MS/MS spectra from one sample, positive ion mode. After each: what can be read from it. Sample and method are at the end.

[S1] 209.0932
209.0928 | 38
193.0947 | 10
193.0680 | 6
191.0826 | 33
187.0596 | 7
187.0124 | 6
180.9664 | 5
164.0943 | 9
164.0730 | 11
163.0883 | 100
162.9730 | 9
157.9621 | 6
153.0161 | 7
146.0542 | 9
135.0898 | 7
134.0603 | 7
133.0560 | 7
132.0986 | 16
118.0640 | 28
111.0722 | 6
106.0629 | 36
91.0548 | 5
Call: Best ion formula, uncertain: C10H13N2O3+. This scan alone may not settle the call. Eluted at 37 s.

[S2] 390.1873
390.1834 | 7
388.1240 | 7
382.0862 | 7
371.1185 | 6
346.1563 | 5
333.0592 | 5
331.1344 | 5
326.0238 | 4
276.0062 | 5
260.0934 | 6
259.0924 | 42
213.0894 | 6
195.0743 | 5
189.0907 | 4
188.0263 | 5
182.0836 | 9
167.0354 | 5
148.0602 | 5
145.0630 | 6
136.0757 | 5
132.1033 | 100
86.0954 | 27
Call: Composition C16H28N3O8+; not identified further. This scan alone may not settle the call. Eluted at 37 s.

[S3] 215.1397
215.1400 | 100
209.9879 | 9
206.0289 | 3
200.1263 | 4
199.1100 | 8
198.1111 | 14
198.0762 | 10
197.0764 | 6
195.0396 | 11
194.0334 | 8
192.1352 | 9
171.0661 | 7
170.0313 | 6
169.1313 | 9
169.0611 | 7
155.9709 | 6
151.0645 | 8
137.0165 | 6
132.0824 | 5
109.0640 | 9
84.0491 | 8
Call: Best ion formula, uncertain: C10H19N2O3+. This scan alone may not settle the call. Eluted at 38 s.

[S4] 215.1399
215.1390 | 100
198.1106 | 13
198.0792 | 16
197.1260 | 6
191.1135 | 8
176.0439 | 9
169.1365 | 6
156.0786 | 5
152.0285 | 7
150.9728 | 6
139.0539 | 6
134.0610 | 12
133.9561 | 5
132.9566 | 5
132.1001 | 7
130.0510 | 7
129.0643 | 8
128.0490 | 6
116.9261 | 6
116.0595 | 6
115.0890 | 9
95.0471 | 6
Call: Composition C10H19N2O3+; not identified further. This scan alone may not settle the call. Eluted at 39 s.

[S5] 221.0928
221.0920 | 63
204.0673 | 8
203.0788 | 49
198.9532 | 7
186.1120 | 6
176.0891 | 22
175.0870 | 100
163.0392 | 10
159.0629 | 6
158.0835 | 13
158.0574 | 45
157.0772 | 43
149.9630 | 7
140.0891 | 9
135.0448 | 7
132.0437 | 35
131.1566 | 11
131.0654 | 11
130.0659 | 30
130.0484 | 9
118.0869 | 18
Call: Composition C11H13N2O3+; not identified further. This scan alone may not settle the call. Eluted at 39 s.

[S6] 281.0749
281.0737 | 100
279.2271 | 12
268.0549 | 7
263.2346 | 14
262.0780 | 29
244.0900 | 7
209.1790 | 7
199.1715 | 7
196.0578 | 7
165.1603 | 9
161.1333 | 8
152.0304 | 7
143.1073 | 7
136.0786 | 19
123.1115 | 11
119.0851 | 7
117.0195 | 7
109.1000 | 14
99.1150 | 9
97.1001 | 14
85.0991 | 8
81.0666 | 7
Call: Best ion formula, uncertain: C10H14N2NaO6+. This ion alone may not settle the call. Eluted at 39 s.

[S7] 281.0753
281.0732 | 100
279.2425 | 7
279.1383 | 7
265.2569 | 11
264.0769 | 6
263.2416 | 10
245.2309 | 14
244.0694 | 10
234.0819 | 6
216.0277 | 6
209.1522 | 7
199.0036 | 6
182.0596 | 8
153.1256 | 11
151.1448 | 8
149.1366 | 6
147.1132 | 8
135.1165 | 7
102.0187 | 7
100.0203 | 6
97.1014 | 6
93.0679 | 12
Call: Composition C10H14N2NaO6+; not identified further. This ion alone may not settle the call. Eluted at 40 s.

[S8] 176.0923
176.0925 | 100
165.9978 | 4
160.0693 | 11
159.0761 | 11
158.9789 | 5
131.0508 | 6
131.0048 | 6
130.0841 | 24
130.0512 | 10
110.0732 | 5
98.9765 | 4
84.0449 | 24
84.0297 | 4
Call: [M+H]+ of C7H13NO4, probably Poly(gamma-ethyl L-glutamate), CCOC(=O)CCC(N)C(=O)O. Eluted at 40 s.

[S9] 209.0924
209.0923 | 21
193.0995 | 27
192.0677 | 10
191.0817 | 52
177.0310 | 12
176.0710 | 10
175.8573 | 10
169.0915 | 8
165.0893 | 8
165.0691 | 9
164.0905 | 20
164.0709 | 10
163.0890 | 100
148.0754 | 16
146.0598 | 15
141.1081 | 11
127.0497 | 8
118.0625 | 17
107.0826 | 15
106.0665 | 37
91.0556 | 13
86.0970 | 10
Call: Ion C10H13N2O3+, likely [M+H]+ of C10H12N2O3; structure open. Eluted at 40 s.

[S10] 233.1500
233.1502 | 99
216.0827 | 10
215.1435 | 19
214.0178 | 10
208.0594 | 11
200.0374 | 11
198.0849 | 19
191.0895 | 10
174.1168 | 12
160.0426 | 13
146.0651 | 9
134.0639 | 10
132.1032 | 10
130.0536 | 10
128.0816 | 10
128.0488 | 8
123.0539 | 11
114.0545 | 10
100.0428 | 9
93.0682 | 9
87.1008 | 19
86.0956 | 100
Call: Best ion formula, uncertain: C10H21N2O4+. Eluted at 40 s.

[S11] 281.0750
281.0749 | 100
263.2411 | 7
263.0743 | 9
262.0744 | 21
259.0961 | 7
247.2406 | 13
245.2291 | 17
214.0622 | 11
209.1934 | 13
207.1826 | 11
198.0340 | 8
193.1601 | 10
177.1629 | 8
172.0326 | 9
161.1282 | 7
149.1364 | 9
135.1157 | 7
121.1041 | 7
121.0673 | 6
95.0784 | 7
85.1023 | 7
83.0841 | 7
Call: Composition C10H14N2NaO6+; not identified further. This ion alone may not settle the call. Eluted at 41 s.

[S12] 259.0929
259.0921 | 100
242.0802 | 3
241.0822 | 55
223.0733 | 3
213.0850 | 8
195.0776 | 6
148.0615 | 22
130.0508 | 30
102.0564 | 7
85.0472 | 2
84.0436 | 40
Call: Composition C10H15N2O6+; not identified further. Likely class: Carboxylic acids and derivatives. This scan alone may not settle the call. (p = 0.98). Eluted at 42 s.
Peak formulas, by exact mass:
- 84.0436 C4H6NO+ loss of C6H9NO5
- 130.0508 C5H8NO3+ loss of C5H7NO3
- 241.0822 C10H13N2O5+ loss of H2O
- 259.0921 precursor

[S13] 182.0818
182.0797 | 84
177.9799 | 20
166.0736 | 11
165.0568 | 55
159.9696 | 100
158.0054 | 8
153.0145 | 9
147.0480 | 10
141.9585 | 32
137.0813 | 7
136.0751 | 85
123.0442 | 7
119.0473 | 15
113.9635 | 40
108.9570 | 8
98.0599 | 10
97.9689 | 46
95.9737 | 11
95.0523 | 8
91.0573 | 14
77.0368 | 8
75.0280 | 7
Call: Composition C9H12NO3+; not identified further. This scan alone may not settle the call. Some main peaks are unassigned, so the spectrum may be mixed. Eluted at 42 s.

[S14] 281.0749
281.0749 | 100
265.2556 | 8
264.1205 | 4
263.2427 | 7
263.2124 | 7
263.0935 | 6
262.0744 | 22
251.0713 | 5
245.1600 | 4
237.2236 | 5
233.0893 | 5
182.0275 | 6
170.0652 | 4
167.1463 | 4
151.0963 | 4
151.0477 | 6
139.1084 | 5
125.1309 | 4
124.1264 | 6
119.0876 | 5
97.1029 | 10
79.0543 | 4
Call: Composition C10H14N2NaO6+; not identified further. This ion alone may not settle the call. Eluted at 42 s.

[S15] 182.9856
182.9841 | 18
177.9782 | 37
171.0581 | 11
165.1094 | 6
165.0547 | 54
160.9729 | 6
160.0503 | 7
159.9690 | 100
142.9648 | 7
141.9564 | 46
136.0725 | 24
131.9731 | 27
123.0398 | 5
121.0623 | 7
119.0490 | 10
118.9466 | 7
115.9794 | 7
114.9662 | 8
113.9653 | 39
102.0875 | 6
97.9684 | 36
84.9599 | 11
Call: Likely inorganic or metal-containing ion. (p = 0.80). Eluted at 44 s.

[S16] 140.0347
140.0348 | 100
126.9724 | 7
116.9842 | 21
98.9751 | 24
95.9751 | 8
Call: Best ion formula, uncertain: C6H6NO3+. This scan alone may not settle the call. Eluted at 45 s.

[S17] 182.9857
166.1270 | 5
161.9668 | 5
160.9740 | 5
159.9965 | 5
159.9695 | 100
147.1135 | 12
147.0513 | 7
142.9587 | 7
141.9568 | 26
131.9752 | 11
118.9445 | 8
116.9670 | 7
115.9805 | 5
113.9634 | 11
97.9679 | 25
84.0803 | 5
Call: Likely inorganic or metal-containing ion. (p = 0.80). Eluted at 46 s.

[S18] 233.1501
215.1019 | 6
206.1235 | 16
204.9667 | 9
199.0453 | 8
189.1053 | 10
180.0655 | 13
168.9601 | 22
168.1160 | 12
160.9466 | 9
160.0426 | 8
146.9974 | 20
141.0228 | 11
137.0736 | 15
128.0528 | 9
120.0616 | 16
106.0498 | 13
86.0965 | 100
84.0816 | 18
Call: Best ion formula, uncertain: C10H21N2O4+. Eluted at 47 s.

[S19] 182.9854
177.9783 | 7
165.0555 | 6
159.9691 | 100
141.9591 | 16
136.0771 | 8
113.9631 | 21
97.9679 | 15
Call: Likely inorganic or metal-containing ion. (p = 0.80). Eluted at 47 s.

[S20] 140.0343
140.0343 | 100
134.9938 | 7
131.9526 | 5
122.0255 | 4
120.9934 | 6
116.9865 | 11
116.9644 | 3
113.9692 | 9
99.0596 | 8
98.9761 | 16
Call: Best ion formula, uncertain: C6H6NO3+. Eluted at 48 s.

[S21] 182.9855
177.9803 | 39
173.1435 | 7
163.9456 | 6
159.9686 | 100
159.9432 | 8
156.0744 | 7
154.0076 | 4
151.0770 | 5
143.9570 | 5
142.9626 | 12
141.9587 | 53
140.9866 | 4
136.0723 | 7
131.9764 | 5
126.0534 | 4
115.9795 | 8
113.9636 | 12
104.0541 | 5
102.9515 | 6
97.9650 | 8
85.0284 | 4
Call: Likely inorganic or metal-containing ion. (p = 0.80). Eluted at 49 s.

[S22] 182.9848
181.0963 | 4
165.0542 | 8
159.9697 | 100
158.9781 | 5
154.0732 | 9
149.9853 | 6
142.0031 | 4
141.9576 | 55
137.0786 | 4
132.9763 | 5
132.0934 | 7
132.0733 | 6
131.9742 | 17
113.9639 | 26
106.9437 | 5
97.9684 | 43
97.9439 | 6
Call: Likely inorganic or metal-containing ion. (p = 0.80). Eluted at 50 s.

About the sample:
Sample origin: Mus musculus
Instrument: maXis
Study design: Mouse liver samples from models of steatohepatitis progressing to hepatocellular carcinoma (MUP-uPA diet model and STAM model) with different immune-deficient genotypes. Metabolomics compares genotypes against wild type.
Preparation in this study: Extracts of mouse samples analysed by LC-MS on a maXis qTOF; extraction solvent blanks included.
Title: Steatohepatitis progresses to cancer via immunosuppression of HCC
